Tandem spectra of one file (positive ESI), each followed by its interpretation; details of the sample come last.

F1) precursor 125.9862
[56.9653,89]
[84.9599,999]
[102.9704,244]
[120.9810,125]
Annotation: Likely calcium adduct ion: CaC3H4NO2+. Elutes at 306 s.

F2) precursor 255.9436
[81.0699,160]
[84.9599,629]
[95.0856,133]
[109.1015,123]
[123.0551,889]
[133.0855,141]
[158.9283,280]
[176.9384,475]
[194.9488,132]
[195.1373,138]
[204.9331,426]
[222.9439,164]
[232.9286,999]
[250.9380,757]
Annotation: Reads as inorganic or metal-containing ion. Elutes at 306 s.

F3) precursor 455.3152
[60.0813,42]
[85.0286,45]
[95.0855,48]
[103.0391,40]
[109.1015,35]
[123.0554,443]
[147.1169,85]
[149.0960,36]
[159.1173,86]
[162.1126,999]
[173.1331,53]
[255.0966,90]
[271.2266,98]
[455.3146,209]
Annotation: The ion is C29H43O4+. This scan alone may not settle the call. Much of the strong signal is not assigned to this ion. Elutes at 307 s.
